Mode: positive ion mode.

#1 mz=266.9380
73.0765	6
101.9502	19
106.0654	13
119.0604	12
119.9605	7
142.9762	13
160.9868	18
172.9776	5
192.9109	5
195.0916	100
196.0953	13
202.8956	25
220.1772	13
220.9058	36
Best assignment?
No confident formula. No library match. It comes off at 33.6 min.

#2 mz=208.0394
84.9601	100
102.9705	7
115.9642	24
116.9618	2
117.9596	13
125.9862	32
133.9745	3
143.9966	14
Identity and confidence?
Probably not a sample metabolite as such: calcium adduct ion, CaC7H10N3O2+. A better scan would help confirm this. It comes off at 33.6 min.

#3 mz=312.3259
57.0706	23	C4H9+
69.0705	6	C5H9+
71.0861	17	C5H11+
72.0449	7	C3H6NO+
81.0704	8	C6H9+
83.0860	8	C6H11+
85.1017	14	C6H13+
95.0859	12	C7H11+
97.1014	6	C7H13+
109.1013	7	C8H13+
157.0645	8
219.1741	6
267.9296	7
312.3257	100	precursor
Best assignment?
Likely formula C20H41NO ([M+H]+, ion C20H42NO+). It comes off at 33.6 min.

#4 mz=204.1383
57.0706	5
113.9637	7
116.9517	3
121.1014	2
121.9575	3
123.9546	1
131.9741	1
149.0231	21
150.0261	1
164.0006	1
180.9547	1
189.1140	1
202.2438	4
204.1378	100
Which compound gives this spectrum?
Ion formula probably C13H18NO+. It comes off at 33.6 min.

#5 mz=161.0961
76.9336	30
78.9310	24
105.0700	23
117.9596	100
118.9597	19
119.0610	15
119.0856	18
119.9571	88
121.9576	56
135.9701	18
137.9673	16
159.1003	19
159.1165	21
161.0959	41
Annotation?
Ion formula probably C11H13O+. This spectrum alone may not be enough to confirm it. Some main peaks are unassigned, so the spectrum may be mixed. It comes off at 33.6 min.

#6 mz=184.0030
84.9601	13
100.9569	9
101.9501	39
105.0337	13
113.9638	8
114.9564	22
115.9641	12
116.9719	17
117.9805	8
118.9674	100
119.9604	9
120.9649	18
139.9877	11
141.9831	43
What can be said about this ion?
Likely inorganic or metal-containing ion. It comes off at 33.7 min.

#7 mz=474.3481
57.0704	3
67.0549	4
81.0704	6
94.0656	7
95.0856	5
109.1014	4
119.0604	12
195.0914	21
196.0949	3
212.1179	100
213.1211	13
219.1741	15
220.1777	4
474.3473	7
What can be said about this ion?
By mass alone: 119.0604 C7H7N2+, 95.0856 C7H11+, 94.0656 C6H8N+, 81.0704 C6H9+. No confident formula. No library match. It comes off at 33.7 min.

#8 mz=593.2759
81.0702	19	C6H9+
89.0601	16
93.0702	10	C7H9+
95.0858	18	C7H11+
105.0699	8	C8H9+
109.1011	12	C8H13+
121.1015	9	C9H13+
135.1168	10	C10H15+
212.1184	11	C13H14N3+
219.1745	19	C15H23O+
317.1787	35	C22H23NO+•
533.2547	52	C33H33N4O3+ loss of C2H4O2
534.2609	23
593.2750	100	precursor
What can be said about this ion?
Ion formula probably C35H37N4O5+. It comes off at 33.7 min.

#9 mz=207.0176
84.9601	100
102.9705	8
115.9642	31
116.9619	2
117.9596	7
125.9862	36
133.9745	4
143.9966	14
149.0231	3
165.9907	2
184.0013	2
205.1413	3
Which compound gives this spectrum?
Likely inorganic or metal-containing ion. It comes off at 33.7 min.

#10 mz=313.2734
57.0706	100	C4H9+
71.0861	76	C5H11+
81.0702	39	C6H9+
83.0861	25	C6H11+
84.9601	28
85.1017	45	C6H13+
95.0859	46	C7H11+
99.0808	24	C6H11O+
109.1014	31	C8H13+
157.0646	29
249.9174	27
253.1581	24
267.9282	36
313.2745	38	precursor
Which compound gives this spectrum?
Probably MG 16:0, C19H38O4, as [M+H-H2O]+. It comes off at 33.7 min.

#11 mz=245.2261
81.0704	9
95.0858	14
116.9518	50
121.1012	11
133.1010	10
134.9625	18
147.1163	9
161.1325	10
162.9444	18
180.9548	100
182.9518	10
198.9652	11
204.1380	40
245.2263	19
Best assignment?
The ion is C18H29+. Another ion of the same compound would help confirm this. Some main peaks are unassigned, so the spectrum may be mixed. It comes off at 33.7 min.

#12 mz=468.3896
57.0706	14	C4H9+
67.0549	8	C5H7+
71.0861	13	C5H11+
81.0702	4	C6H9+
83.0859	5	C6H11+
85.1017	9	C6H13+
89.0601	100
95.0858	7	C7H11+
109.1014	14	C8H13+
133.0859	50
177.1117	11
219.1735	10
311.2941	8
368.3521	17	C23H46NO2+
What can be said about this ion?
Likely formula C24H50O7 ([M+NH4]+, ion C24H54NO7+). Likely class: Organooxygen compounds. It comes off at 33.7 min.
Possible structures for C24H50O7 [M+NH4]+ (probability): Hexaethylene glycol monododecyl ether, CCCCCCCCCCCCOCCOCCOCCOCCOCCOCCO, p=0.31; none of these, p=0.69

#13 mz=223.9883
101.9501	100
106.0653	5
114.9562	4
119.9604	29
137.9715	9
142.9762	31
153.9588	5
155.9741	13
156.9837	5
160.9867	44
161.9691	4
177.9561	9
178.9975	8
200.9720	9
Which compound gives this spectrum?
Likely inorganic or metal-containing ion. It comes off at 33.7 min.

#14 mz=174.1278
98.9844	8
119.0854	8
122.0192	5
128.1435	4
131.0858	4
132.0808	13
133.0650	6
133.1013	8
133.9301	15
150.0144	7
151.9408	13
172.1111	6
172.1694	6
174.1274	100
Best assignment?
Ion formula probably C12H16N+. It comes off at 33.7 min.

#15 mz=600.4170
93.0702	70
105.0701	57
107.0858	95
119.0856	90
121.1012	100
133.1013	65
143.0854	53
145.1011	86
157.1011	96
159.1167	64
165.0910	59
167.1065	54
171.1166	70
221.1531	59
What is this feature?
By mass alone: 171.1166 C13H15+, 159.1167 C12H15+, 157.1011 C12H13+, 145.1011 C11H13+, 143.0854 C11H11+, 133.1013 C10H13+, 121.1012 C9H13+, 119.0856 C9H11+, 107.0858 C8H11+, 105.0701 C8H9+, 93.0702 C7H9+. No confident formula. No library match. It comes off at 33.7 min.

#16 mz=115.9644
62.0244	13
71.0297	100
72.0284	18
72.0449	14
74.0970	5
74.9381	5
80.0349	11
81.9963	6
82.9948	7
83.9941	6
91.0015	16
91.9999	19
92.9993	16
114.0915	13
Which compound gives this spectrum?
No confident formula. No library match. It comes off at 33.7 min.

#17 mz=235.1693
57.0706	16	C4H9+
81.0703	1	C6H9+
95.0859	1	C7H11+
104.0709	1
109.1013	1	C8H13+
123.0442	1
125.9639	1
154.9667	2
172.9773	4
179.1064	24	C11H15O2+ loss of C4H8
180.1097	3
213.0114	3
233.1531	1
235.1689	100	precursor
Annotation?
[M+H]+ of C15H22O2; a weak lead is 3,5-Ditert-butyl-4-hydroxybenzaldehyde, CC(C)(C)c1cc(C=O)cc(C(C)(C)C)c1O or something close to it. It comes off at 33.7 min.
Possible structures for C15H22O2 [M+H]+ (probability): 3,5-Ditert-butyl-4-hydroxybenzaldehyde, CC(C)(C)c1cc(C=O)cc(C(C)(C)C)c1O, p=0.42; 3,5-Di-tert-butylsalicylaldehyde, CC(C)(C)c1cc(C=O)c(O)c(C(C)(C)C)c1, p=0.06; none of these, p=0.52

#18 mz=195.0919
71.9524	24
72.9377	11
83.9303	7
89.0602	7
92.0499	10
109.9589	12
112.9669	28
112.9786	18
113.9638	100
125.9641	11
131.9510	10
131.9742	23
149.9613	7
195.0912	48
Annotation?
Likely inorganic or metal-containing ion. It comes off at 33.8 min.

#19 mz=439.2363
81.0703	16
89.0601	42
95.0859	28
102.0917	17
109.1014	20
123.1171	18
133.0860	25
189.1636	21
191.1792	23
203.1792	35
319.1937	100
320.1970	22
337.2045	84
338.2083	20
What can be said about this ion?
By mass alone: 133.0860 C6H13O3+, 123.1171 C9H15+, 109.1014 C8H13+, 102.0917 C5H12NO+, 95.0859 C7H11+, 89.0601 C4H9O2+, 81.0703 C6H9+. No confident formula. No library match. It comes off at 33.8 min.

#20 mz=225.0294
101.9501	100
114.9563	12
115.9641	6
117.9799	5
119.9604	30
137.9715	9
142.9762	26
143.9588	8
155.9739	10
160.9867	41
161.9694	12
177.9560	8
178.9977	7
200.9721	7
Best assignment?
Likely inorganic or metal-containing ion. It comes off at 33.8 min.

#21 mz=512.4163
57.0707	10	C4H9+
71.0862	10	C5H11+
81.0703	10	C6H9+
85.0287	7	C4H5O2+
85.1015	6	C6H13+
87.0445	6	C4H7O2+
89.0601	100	C4H9O2+
95.0857	10	C7H11+
109.1012	6	C8H13+
123.1168	6	C9H15+
133.0858	57	C6H13O3+
177.1118	10	C8H17O4+
219.1740	27	C15H23O+
317.1779	12
Annotation?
Ion formula probably C26H58NO8+. It comes off at 33.8 min.
Possible structures for C26H54O8 [M+NH4]+ (probability): Dodecylheptaglycol, CCCCCCCCCCCCOCCOCCOCCOCCOCCOCCOCCO, p=0.35; none of these, p=0.65

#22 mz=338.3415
57.0706	64	C4H9+
69.0705	91	C5H9+
71.0861	53	C5H11+
81.0704	86	C6H9+
83.0860	100	C6H11+
88.0219	42
95.0858	91	C7H11+
97.1014	96	C7H13+
109.1013	49	C8H13+
121.1012	42	C9H13+
135.1167	42	C10H15+
176.9851	50
191.0008	82
227.0369	60
Best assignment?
Probably FA 22:1 amide, C22H43NO, as [M+H]+. It comes off at 33.8 min.

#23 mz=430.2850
212.1178	67	C13H14N3+
213.1212	10
219.1739	100	C15H23O+
220.1773	17
430.2843	5	precursor
Best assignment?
Ion formula probably C28H36N3O+. It comes off at 33.8 min.
Possible structures for C28H35N3O [M+H]+ (probability): CC(C)(C)c1cc(CNC(=Nc2ccccc2)Nc2ccccc2)cc(C(C)(C)C)c1O (in silico), p=0.13; none of these, p=0.87

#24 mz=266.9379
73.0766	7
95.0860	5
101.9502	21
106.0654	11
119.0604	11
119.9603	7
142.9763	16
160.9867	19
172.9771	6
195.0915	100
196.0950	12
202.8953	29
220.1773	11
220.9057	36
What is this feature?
No confident formula. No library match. It comes off at 33.8 min.

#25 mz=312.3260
57.0706	22	C4H9+
69.0706	5	C5H9+
71.0861	18	C5H11+
72.0450	7	C3H6NO+
81.0705	11	C6H9+
83.0860	7	C6H11+
85.1016	12	C6H13+
95.0858	12	C7H11+
109.1016	7	C8H13+
157.0648	9
219.1741	6
249.9180	5
253.1582	5
312.3257	100	precursor
Which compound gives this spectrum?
Likely formula C20H41NO ([M+H]+, ion C20H42NO+). It comes off at 33.8 min.

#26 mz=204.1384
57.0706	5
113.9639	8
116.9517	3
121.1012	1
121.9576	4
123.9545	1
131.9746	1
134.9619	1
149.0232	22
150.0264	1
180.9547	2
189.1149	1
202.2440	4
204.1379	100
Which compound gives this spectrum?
Ion formula probably C13H18NO+. It comes off at 33.8 min.

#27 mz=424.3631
57.0706	18	C4H9+
67.0548	6	C5H7+
71.0861	10	C5H11+
81.0704	12	C6H9+
85.1017	11	C6H13+
89.0601	100
95.0858	15	C7H11+
109.1013	9	C8H13+
121.1011	7	C9H13+
133.0859	57
177.1121	7
212.1182	9
239.1487	13	C10H23O6+
317.1779	7
Annotation?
Likely Laureth-5, CCCCCCCCCCCCOCCOCCOCCOCCOCCO or a close isomer (C22H46O6, [M+NH4]+). Likely class: Organooxygen compounds. It comes off at 33.8 min.
Possible structures for C22H46O6 [M+NH4]+ (probability): Laureth-5, CCCCCCCCCCCCOCCOCCOCCOCCOCCO, p=0.74; CCCCCCCCCCC(C)OCCOCCOCCOCCOCCO, p=0.04; CCCCCCCCC(C)CCOCCOCCOCCOCCOCCO, p=0.04; CCCCCCCC(C)CCCOCCOCCOCCOCCOCCO, p=0.03; none of these, p=0.15

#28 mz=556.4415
57.0705	10	C4H9+
71.0860	10	C5H11+
81.0703	10	C6H9+
89.0601	100	C4H9O2+
102.0917	9
107.0856	6	C8H11+
123.1167	14	C9H15+
133.0859	54	C6H13O3+
177.1123	11	C8H17O4+
219.1738	23	C15H23O+
283.2612	13
340.3199	31
341.3244	15
355.0695	8
Which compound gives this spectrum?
Likely formula C28H58O9 ([M+NH4]+, ion C28H62NO9+). Likely class: Organooxygen compounds. It comes off at 33.8 min.
Possible structures for C28H58O9 [M+NH4]+ (probability): Octaethylene glycol monododecyl ether, CCCCCCCCCCCCOCCOCCOCCOCCOCCOCCOCCOCCO, p=0.49; none of these, p=0.51

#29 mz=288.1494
56.9654	4
57.0704	4	C4H9+
81.0702	3	C6H9+
88.0217	3
94.0654	8	C6H8N+
95.0857	4	C7H11+
109.1013	3
119.9937	18
121.1011	3
195.0914	68	C13H11N2+ loss of C6H7N
196.0947	10
235.8956	3
286.3080	4
288.1489	100	precursor
Identity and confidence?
[M+H]+ of C19H17N3; a weak lead is Triphenylguanidine, c1ccc(N=C(Nc2ccccc2)Nc2ccccc2)cc1 or something close to it. It comes off at 33.8 min.
Possible structures for C19H17N3 [M+H]+ (probability): Triphenylguanidine, c1ccc(N=C(Nc2ccccc2)Nc2ccccc2)cc1, p=0.12; C.I. Basic Red 9, N=C1C=CC(=C(c2ccc(N)cc2)c2ccc(N)cc2)C=C1, p=0.06; none of these, p=0.82

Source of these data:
Source: Nelumbo nucifera
Mass spectrometer: Q Exactive
Study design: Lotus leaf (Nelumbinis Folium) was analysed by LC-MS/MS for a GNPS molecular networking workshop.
Material: leaf
Method: Q Exactive
Study: Workshop molecular network
